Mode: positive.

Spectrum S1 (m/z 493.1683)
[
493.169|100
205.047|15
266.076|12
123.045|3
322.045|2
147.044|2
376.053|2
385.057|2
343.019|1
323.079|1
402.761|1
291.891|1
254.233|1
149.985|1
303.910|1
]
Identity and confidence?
Ion C22H30NaO11+, likely [M+Na]+ of C22H30O11; structure open. A better scan would help confirm this. Estimated probability 0.91. Elutes at 3.5 min.
Peaks: 123.045 = C7H7O2+; 205.047 = C9H10NaO4+; 266.076 = C11H15NaO6+•; 493.169 = C22H30NaO11+ (precursor)
Structure candidates for C22H30O11 [M+Na]+, most likely first: 16% COc1cc(C(O)C(CO)Oc2c(OC)cc(C(O)C(O)CO)cc2OC)cc(OC)c1O (in silico); 84% none of these

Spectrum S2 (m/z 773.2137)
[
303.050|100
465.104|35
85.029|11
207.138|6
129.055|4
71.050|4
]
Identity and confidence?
Ion C33H41O21+, likely [M+H]+ of C33H40O21; structure open. Likely class: Flavonoids. Estimated probability 1.00. Elutes at 3.9 min.
Peaks: 85.029 = C4H5O2+; 129.055 = C6H9O3+; 207.138 = C13H19O2+; 303.050 = C15H11O7+; 465.104 = C21H21O12+
Structure candidates for C33H40O21 [M+H]+, most likely first: 8% CC1OC(OC2C(Oc3c(-c4ccc(O)c(O)c4)oc4cc(OC5OC(CO)C(O)C(O)C5O)cc(O)c4c3=O)OC(CO)C(O)C2O)C(O)C(O)C1O; 4% CC1OC(OCC2OC(Oc3c(-c4ccc(O)cc4)oc4cc(O)c(OC5OC(CO)C(O)C(O)C5O)c(O)c4c3=O)C(O)C(O)C2O)C(O)C(O)C1O; 3% CC1OC(OCC2OC(Oc3cc(O)c4c(=O)c(OC5OC(CO)C(O)C(O)C5O)c(-c5ccc(O)c(O)c5)oc4c3)C(O)C(O)C2O)C(O)C(O)C1O; 85% none of these

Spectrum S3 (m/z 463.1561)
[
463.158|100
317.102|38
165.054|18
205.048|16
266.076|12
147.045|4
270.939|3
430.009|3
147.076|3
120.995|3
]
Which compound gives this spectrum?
[M+Na]+ of C21H28O10, probably COc1cc(C(O)C(CO)Oc2c(OC)cc(C(O)C(O)CO)cc2OC)ccc1O. Estimated probability 0.70. Elutes at 3.6 min.
Peaks: 147.045 = C9H7O2+; 205.048 = C9H10NaO4+; 463.158 = C21H28NaO10+ (precursor)
Structure candidates for C21H28O10 [M+Na]+, most likely first: 70% COc1cc(C(O)C(CO)Oc2c(OC)cc(C(O)C(O)CO)cc2OC)ccc1O; 30% none of these

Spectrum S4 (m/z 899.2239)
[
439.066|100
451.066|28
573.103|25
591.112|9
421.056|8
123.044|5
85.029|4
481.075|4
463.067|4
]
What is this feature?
Ion C42H43O22+, likely [M+H]+ of C42H42O22; structure open. Likely class: Flavonoids. Estimated probability 0.81. Elutes at 4.1 min.
Peaks: 85.029 = C4H5O2+; 123.044 = C7H7O2+; 421.056 = C22H13O9+; 439.066 = C22H15O10+

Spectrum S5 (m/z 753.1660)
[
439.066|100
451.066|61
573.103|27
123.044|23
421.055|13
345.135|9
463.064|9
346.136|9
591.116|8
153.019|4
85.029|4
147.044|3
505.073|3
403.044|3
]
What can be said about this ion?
Ion C36H33O18+, likely [M+H]+ of C36H32O18; structure open. Estimated probability 0.88. Elutes at 4.2 min.
Peaks: 85.029 = C4H5O2+; 123.044 = C7H7O2+; 153.019 = C7H5O4+; 345.135 = C19H21O6+; 439.066 = C22H15O10+; 451.066 = C23H15O10+; 573.103 = C30H21O12+ (loss of C6H12O6); 591.116 = C30H23O13+ (loss of C6H10O5)

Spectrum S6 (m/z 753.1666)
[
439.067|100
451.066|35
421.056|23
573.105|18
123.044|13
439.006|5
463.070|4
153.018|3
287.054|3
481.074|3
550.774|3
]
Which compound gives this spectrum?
Ion C36H33O18+, likely [M+H]+ of C36H32O18; structure open. Estimated probability 0.88. Elutes at 4.0 min.
Peaks: 123.044 = C7H7O2+; 421.056 = C22H13O9+; 439.067 = C22H15O10+; 573.105 = C30H21O12+ (loss of C6H12O6)

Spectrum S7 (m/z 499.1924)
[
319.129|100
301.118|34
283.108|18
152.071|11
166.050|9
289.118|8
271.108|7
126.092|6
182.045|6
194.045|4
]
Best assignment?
Ion C22H31N2O11+, likely [M+H]+ of C22H30N2O11; structure open. Estimated probability 0.86. Elutes at 3.9 min.
Peaks: 126.092 = C7H12NO+; 152.071 = C8H10NO2+; 166.050 = C8H8NO3+; 182.045 = C8H8NO4+; 194.045 = C9H8NO4+; 271.108 = C15H15N2O3+; 301.118 = C16H17N2O4+ (loss of C6H14O7); 319.129 = C16H19N2O5+ (loss of C6H12O6)

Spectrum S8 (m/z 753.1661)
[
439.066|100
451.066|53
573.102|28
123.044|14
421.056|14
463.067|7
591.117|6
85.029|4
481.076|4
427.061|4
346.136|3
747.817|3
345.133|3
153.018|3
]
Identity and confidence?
Ion C36H33O18+, likely [M+H]+ of C36H32O18; structure open. Estimated probability 0.88. Elutes at 4.2 min.
Peaks: 85.029 = C4H5O2+; 123.044 = C7H7O2+; 421.056 = C22H13O9+; 439.066 = C22H15O10+; 451.066 = C23H15O10+; 463.067 = C24H15O10+; 591.117 = C30H23O13+ (loss of C6H10O5)

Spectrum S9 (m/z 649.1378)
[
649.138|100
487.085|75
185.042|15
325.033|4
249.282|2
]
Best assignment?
Composition C27H30NaO17+; not identified further. Elutes at 4.0 min.

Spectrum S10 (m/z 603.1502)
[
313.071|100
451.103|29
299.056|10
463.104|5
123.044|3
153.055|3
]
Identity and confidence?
Composition C32H27O12+; not identified further. Elutes at 4.2 min.

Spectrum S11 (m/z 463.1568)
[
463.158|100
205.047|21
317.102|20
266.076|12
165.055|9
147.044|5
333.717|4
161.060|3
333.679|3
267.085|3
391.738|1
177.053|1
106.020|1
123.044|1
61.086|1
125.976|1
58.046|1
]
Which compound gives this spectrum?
Composition C21H28NaO10+; not identified further. Estimated probability 0.96. Elutes at 3.5 min.
Peaks: 123.044 = C7H7O2+; 161.060 = C10H9O2+; 165.055 = C9H9O3+; 177.053 = C8H10NaO3+; 266.076 = C11H15NaO6+•; 267.085 = C11H16NaO6+ (loss of C10H12O4); 317.102 = C15H18NaO6+ (loss of C6H10O4); 463.158 = C21H28NaO10+ (precursor)

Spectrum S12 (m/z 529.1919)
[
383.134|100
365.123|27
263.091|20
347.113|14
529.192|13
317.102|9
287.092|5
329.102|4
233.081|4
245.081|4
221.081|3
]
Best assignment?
Ion C24H33O13+, likely [M+H]+ of C24H32O13; structure open. Elutes at 4.1 min.

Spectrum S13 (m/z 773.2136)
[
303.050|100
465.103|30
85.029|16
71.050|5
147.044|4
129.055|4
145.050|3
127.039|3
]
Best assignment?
Ion C33H41O21+, likely [M+H]+ of C33H40O21; structure open. Likely class: Flavonoids. Estimated probability 1.00. Elutes at 4.0 min.
Peaks: 71.050 = C4H7O+; 85.029 = C4H5O2+; 303.050 = C15H11O7+
Structure candidates for C33H40O21 [M+H]+, most likely first: 8% CC1OC(OC2C(Oc3c(-c4ccc(O)c(O)c4)oc4cc(OC5OC(CO)C(O)C(O)C5O)cc(O)c4c3=O)OC(CO)C(O)C2O)C(O)C(O)C1O; 4% CC1OC(OCC2OC(Oc3c(-c4ccc(O)cc4)oc4cc(O)c(OC5OC(CO)C(O)C(O)C5O)c(O)c4c3=O)C(O)C(O)C2O)C(O)C(O)C1O; 3% CC1OC(OCC2OC(Oc3cc(O)c4c(=O)c(OC5OC(CO)C(O)C(O)C5O)c(-c5ccc(O)c(O)c5)oc4c3)C(O)C(O)C2O)C(O)C(O)C1O; 85% none of these

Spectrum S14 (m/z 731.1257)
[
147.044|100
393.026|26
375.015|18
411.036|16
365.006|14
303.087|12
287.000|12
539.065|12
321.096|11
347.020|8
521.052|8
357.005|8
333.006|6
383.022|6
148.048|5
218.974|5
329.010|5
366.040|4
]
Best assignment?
No formula scored well. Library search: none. Elutes at 3.6 min.

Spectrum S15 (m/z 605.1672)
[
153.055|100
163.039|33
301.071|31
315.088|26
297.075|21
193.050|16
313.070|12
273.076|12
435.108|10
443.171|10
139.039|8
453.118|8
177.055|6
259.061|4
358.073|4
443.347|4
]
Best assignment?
Ion C32H29O12+, likely [M+H]+ of C32H28O12; structure open. Likely class: Flavonoids. Estimated probability 0.88. Elutes at 3.5 min.
Peaks: 139.039 = C7H7O3+; 153.055 = C8H9O3+; 163.039 = C9H7O3+; 177.055 = C10H9O3+; 193.050 = C10H9O4+; 259.061 = C14H11O5+; 315.088 = C17H15O6+; 453.118 = C24H21O9+ (loss of C8H8O3)

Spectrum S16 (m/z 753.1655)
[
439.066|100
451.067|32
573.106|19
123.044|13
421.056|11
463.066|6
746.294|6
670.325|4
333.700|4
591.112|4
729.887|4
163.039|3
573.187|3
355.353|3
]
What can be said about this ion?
Ion C36H33O18+, likely [M+H]+ of C36H32O18; structure open. Elutes at 4.1 min.

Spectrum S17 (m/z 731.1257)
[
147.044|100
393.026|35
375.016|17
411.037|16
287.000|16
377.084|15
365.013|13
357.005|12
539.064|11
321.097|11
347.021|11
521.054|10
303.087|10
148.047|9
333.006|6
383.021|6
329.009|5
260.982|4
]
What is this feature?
No formula scored well. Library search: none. Elutes at 3.7 min.

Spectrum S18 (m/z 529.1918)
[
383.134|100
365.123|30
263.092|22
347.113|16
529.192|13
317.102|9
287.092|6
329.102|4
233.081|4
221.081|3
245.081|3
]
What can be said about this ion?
Ion C24H33O13+, likely [M+H]+ of C24H32O13; structure open. Elutes at 4.1 min.

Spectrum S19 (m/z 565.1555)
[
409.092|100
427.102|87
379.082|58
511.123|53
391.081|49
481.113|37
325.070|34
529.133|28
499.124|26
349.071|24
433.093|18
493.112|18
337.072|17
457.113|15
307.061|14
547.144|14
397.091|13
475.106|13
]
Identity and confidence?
Composition C26H29O14+; not identified further. A better scan would help confirm this. Elutes at 4.0 min.

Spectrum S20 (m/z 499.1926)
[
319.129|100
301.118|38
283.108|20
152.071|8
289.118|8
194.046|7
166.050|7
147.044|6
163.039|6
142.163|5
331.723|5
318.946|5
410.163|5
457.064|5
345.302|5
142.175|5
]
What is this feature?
Ion C22H31N2O11+, likely [M+H]+ of C22H30N2O11; structure open. Estimated probability 0.84. Elutes at 3.4 min.
Peaks: 147.044 = C9H7O2+; 152.071 = C8H10NO2+; 163.039 = C9H7O3+; 166.050 = C8H8NO3+; 194.046 = C9H8NO4+; 301.118 = C16H17N2O4+ (loss of C6H14O7); 319.129 = C16H19N2O5+ (loss of C6H12O6)

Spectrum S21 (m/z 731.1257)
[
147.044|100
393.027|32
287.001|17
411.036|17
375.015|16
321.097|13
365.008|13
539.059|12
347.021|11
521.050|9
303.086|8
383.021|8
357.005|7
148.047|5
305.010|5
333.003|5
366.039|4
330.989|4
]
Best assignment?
No formula scored well. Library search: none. Elutes at 3.6 min.

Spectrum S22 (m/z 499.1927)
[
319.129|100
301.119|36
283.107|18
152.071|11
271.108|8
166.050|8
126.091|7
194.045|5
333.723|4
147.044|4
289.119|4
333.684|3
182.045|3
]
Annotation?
Ion C22H31N2O11+, likely [M+H]+ of C22H30N2O11; structure open. Estimated probability 0.86. Elutes at 3.4 min.
Peaks: 126.091 = C7H12NO+; 152.071 = C8H10NO2+; 166.050 = C8H8NO3+; 194.045 = C9H8NO4+; 283.107 = C13H17NO6+•; 289.119 = C15H17N2O4+; 301.119 = C16H17N2O4+ (loss of C6H14O7); 319.129 = C16H19N2O5+ (loss of C6H12O6)

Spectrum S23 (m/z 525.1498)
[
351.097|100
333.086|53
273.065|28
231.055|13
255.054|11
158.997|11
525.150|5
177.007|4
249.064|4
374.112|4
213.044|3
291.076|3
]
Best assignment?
Ion formula probably C26H25N2O10+. A better scan would help confirm this. Estimated probability 0.57. Elutes at 3.4 min.
Peaks: 231.055 = C12H9NO4+•; 255.054 = C14H9NO4+•; 273.065 = C14H11NO5+•; 333.086 = C16H15NO7+•; 351.097 = C16H17NO8+•; 525.150 = C26H25N2O10+ (precursor)

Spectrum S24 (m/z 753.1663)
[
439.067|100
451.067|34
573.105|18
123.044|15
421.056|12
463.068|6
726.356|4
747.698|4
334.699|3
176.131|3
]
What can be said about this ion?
Ion C36H33O18+, likely [M+H]+ of C36H32O18; structure open. Estimated probability 0.88. Elutes at 4.2 min.
Peaks: 123.044 = C7H7O2+; 421.056 = C22H13O9+; 439.067 = C22H15O10+; 451.067 = C23H15O10+; 463.068 = C24H15O10+; 573.105 = C30H21O12+ (loss of C6H12O6)

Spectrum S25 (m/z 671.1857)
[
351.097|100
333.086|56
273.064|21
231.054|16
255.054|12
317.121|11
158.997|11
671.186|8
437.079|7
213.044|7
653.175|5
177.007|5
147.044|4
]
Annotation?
Tentative formulas, best first: C26H39O18S+ (score 0.14, explains 93%). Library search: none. Elutes at 3.4 min.

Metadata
Organism or sample type: Hypericum perforatum
MS platform: Orbitrap Fusion
Setting: botanical garden, adult live plants
Material: leaf
Project: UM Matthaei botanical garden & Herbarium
